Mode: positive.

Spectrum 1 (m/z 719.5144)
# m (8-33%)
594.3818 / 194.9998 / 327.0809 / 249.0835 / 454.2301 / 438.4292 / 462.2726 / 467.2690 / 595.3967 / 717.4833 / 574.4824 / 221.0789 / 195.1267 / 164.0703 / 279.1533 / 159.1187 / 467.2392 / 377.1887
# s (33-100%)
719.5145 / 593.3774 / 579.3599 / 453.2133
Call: Formula: undetermined. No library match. tR 9.2 min.

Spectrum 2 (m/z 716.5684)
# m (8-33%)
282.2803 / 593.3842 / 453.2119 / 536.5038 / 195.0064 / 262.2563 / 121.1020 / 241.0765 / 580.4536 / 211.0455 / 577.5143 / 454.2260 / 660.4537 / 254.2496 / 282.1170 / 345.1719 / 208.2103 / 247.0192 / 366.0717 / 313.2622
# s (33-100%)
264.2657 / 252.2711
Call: Tentative composition C40H78NO9+. tR 9.0 min.

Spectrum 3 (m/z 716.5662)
# w (0-8%)
272.2600 [C16H34NO2+] / 519.4960 / 283.2800 / 520.5085 [C34H66NO2+] / 536.4957 / 507.4941 [C37H63+] / 262.2480 / 208.2011 / 537.5082 / 698.5646 / 579.3422 / 439.1824 / 253.2793 / 236.2420 / 254.2437 / 263.2629
# m (8-33%)
282.2807 [C18H36NO+] / 252.2696 [C17H34N+] / 518.4952 [C34H64NO2+] / 265.2724 / 506.4892 [C33H64NO2+]
# s (33-100%)
264.2697 [C18H34N+]
Call: Tentatively the lipid HexCer 34:1;O3 (C40H77NO9, [M+H]+). Estimated probability 0.69. tR 8.9 min.

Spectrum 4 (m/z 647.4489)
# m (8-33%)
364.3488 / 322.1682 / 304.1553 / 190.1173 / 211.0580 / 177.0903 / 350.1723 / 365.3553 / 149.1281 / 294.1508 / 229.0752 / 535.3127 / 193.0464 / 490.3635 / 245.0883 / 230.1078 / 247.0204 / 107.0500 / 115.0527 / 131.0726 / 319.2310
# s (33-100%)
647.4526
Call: Tentative composition C36H64NaO8+. A better scan would help confirm this. tR 9.3 min.

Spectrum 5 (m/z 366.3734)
# w (0-8%)
172.1642 / 114.1343 / 124.1168 / 199.9690 / 178.1748 / 320.1859 / 302.2133 / 325.3234 / 172.2134 / 102.0921 / 163.1540 / 177.1626 / 349.3456 / 284.1116 / 202.1209 / 364.3590 / 200.9578
# m (8-33%)
285.2952 / 366.3723 [C24H48NO+ precursor]
# s (33-100%)
284.2934 [C18H38NO+]
Call: Tentatively the lipid FA 24:1 amide (C24H47NO, [M+H]+). A better scan would help confirm this. Estimated probability 0.70. tR 9.0 min.

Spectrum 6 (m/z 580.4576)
# w (0-8%)
415.3200 / 238.1089 / 225.0796 / 237.1188 / 280.1112 / 100.0655 / 150.0663 / 265.1118 / 267.0329 / 222.7819
# m (8-33%)
190.1236 [C12H16NO+] / 262.1070 [C14H16NO4+] / 236.1278 [C13H18NO3+] / 150.0914 [C9H12NO+] / 163.1157 / 218.1200 / 168.0996 / 580.4550 [C34H62NO6+ precursor] / 246.1120 [C14H16NO3+] / 191.1240
# s (33-100%)
264.1219 [C14H18NO4+] / 192.1396
Call: Tentative composition C34H62NO6+. This ion alone may not settle the call. Estimated probability 0.82. tR 8.9 min.

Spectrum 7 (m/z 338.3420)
# w (0-8%)
256.2312 / 294.1998 / 262.8154
# m (8-33%)
109.0974 / 224.1297 / 257.2631 / 130.1216 [C7H16NO+] / 125.0918 / 172.1280 / 237.1332 / 194.1501 / 282.0565 / 254.2723
# s (33-100%)
256.2624 [C16H34NO+]
Call: Ion C22H44NO+, likely [M+H]+ of C22H43NO; structure open. A better scan would help confirm this. Estimated probability 0.75. tR 9.1 min.
Ranked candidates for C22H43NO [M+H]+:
- N-cyclohexylhexadecanamide, CCCCCCCCCCCCCCCC(=O)NC1CCCCC1 0.27
- none of these 0.73

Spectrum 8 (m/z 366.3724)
# w (0-8%)
135.1147 / 156.1333 / 207.1030 / 165.9780 / 364.3609 / 223.2016 / 325.3302 / 163.1425 / 189.1594 / 364.2924 / 175.1469 / 199.9668 / 190.1465 / 102.0923 / 223.1026 / 331.3296 / 364.1545
# m (8-33%)
285.2972 / 366.3697 [C24H48NO+ precursor]
# s (33-100%)
284.2956 [C18H38NO+]
Call: Tentative composition C24H48NO+. A better scan would help confirm this. Estimated probability 0.81. tR 9.1 min.
Ranked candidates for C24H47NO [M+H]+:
- N-cyclohexyloctadecanamide, CCCCCCCCCCCCCCCCCC(=O)NC1CCCCC1 0.14
- N-(3-ethylcyclobutyl)octadecanamide, CCCCCCCCCCCCCCCCCC(=O)NC1CC(CC)C1 0.03
- none of these 0.83

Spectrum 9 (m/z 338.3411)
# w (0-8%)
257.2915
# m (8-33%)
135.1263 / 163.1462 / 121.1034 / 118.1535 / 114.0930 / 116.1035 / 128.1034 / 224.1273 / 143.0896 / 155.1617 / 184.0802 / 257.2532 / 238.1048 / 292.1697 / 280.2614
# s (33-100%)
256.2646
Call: Tentative composition C22H44NO+. Some main peaks are unassigned, so the spectrum may be mixed. tR 9.1 min.

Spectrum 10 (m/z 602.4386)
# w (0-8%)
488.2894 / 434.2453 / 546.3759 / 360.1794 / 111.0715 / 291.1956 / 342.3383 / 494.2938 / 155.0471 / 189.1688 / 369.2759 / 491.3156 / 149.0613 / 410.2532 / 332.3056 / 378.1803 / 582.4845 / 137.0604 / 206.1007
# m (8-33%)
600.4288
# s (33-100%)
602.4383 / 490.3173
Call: Tentative composition C34H61NNaO6+. A better scan would help confirm this. tR 8.9 min.

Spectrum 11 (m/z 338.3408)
# w (0-8%)
125.0902 / 336.2429 / 209.1844
# m (8-33%)
123.1179 [C9H15+] / 225.2553 [C16H33+] / 294.1768 / 279.2537 / 336.3663 / 297.3465 / 235.1696 / 193.1216 / 257.2688 / 139.1082
# s (33-100%)
256.2630 [C16H34NO+] / 338.3404 [C22H44NO+ precursor]
Call: Tentative composition C22H44NO+. Estimated probability 0.81. tR 8.9 min.
Ranked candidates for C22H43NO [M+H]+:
- N-cyclohexylhexadecanamide, CCCCCCCCCCCCCCCC(=O)NC1CCCCC1 0.17
- none of these 0.83

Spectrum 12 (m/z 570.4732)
# m (8-33%)
176.0901 [C7H14NO4+] / 552.4530 / 140.0690 [C7H10NO2+] / 553.4627 / 213.0725 / 233.2245 [C17H29+] / 554.4686 / 128.0717 [C6H10NO2+] / 170.0886 / 354.3132 / 109.1027 / 122.0552 / 123.0421 / 176.1544 / 177.1024 / 112.0720 / 159.0840 / 247.2104 / 281.3015 / 168.0640 [C8H10NO3+]
# s (33-100%)
158.0806 [C7H12NO3+] / 570.4767 [C33H64NO6+ precursor]
Call: Tentative composition C33H64NO6+. Estimated probability 0.52. tR 9.0 min.

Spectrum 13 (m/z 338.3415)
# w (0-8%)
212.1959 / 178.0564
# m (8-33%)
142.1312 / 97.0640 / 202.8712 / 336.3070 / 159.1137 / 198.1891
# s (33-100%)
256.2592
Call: Ion formula C22H44NO+; adduct and structure open. A better scan would help confirm this. Some main peaks are unassigned, so the spectrum may be mixed. tR 9.1 min.

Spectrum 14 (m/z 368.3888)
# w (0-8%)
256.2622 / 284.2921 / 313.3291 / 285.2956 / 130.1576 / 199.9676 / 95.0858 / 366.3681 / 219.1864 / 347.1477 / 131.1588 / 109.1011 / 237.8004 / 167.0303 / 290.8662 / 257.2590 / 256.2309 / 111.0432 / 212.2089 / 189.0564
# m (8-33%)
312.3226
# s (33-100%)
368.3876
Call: Tentative composition C24H50NO+. tR 9.3 min.

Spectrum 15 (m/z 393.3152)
# w (0-8%)
215.1412 [C15H19O+] / 254.1646 / 241.1661 / 235.1510 / 157.1004 [C12H13+] / 183.1165 [C14H15+] / 109.1012 [C8H13+] / 214.1392 / 197.1342 / 213.1257 [C15H17O+] / 224.1531 / 95.0839 / 145.0994 / 174.1010 / 199.1155 / 211.1519 / 173.1351
# m (8-33%)
269.1851 / 253.1609 / 267.1743 [C19H23O+]
# s (33-100%)
268.1823 / 393.3162 [C28H41O+ precursor]
Call: Tentative composition C28H41O+. A better scan would help confirm this. Estimated probability 0.85. tR 9.0 min.
Ranked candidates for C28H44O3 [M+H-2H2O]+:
- Ergosterol peroxide, CC(C)C(C)C=CC(C)C1CCC2C1(C)CCC1C23C=CC2(CC(O)CCC12C)OO3 0.24
- ergosta-7,9(11),22-trien-3beta,5beta,6beta-triol, CC(C)C(C)C=CC(C)C1CCC2C3=CC(O)C4(O)CC(O)CCC4(C)C3=CCC21C 0.05
- none of these 0.71

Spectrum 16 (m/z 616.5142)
# m (8-33%)
155.0685 [C8H11O3+] / 111.0459 / 138.0652 / 584.4908 [C34H66NO6+] / 394.4026 [C26H52NO+] / 95.0836 / 99.0377 / 125.0607 [C7H9O2+] / 108.0816 [C7H10N+] / 119.0861 [C9H11+] / 580.4996
# s (33-100%)
186.1126 [C9H16NO3+] / 154.0862 [C8H12NO2+] / 598.5001 [C35H68NO6+] / 566.4736 [C34H64NO5+] / 137.0598 [C8H9O2+] / 168.1041 / 204.1256 / 156.1000 / 172.0964 [C8H14NO3+] / 136.0760 [C8H10NO+] / 567.4788
Call: Tentative composition C35H70NO7+. Estimated probability 0.65. tR 9.1 min.

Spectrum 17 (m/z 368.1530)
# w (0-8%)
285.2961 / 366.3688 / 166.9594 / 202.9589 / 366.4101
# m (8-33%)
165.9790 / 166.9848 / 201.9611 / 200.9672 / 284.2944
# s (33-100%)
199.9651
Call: Tentative composition C19H30NS3+. Some main peaks are unassigned, so the spectrum may be mixed. tR 8.7 min.

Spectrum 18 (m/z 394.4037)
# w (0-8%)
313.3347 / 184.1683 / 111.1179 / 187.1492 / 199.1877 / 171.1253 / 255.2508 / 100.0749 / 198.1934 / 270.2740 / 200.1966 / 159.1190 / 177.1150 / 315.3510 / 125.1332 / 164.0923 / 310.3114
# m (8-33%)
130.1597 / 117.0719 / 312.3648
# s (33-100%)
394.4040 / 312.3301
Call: Tentative composition C26H52NO+. tR 9.4 min.

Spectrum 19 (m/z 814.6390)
# m (8-33%)
260.2392 / 280.2375 / 356.3570 / 296.2507 / 599.5602 [C37H75O5+] / 184.0816 [C5H14NO6+] / 135.0818 / 279.2307 [C18H31O2+] / 333.1439 / 497.3573 / 314.2789 / 616.5712 / 811.6078 / 398.3666 / 636.5829 / 244.9340
# s (33-100%)
634.5837 / 261.2203 [C18H29O+] / 635.5778 [C44H75O2+] / 652.5897 [C40H78NO5+] / 278.2504 / 653.5897 [C44H77O3+]
Call: Ion C46H88NO10+, likely [M+H]+ of C46H87NO10; structure open. Likely class: Sphingolipids. Estimated probability 0.78. tR 9.0 min.

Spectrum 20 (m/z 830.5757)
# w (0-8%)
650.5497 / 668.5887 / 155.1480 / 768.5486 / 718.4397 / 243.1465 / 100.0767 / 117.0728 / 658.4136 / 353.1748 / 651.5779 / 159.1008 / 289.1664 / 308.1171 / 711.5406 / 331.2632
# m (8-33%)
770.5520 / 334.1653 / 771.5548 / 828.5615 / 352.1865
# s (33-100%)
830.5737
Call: Neutral losses: C2H4O2 to 770.5520. By mass alone: 100.0767 C5H10NO+. Formula: undetermined. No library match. tR 9.3 min.

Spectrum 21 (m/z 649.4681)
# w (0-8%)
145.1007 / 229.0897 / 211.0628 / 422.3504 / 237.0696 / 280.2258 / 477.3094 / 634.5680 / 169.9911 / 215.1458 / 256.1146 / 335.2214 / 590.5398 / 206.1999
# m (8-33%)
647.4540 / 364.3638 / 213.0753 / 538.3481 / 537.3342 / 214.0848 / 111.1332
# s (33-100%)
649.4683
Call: By mass alone: 145.1007 C11H13+. Formula: undetermined. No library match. tR 9.4 min.

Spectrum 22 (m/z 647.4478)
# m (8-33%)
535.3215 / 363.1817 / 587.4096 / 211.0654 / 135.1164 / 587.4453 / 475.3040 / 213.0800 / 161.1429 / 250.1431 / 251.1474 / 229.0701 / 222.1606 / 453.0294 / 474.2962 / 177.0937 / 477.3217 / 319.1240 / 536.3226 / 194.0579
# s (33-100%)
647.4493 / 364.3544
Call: Tentative composition C36H64NaO8+. A better scan would help confirm this. tR 9.4 min.

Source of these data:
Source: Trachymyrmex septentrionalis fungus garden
Instrument: maXis
Preparation in this study: Fungus garden extracted with DCM:MeOH 2:1; UPLC on Kinetex 1.7 um C18 column (50x2.1 mm) with maXis Q-TOF (Bruker) ESI MS/MS.
Extract: DCM:MeOH 2:1
Material: fungus garden
Method: C18 UHPLC, maXis Q-TOF ESI
Data set: 20180213 NSF FGA metadata MassIVE
Repository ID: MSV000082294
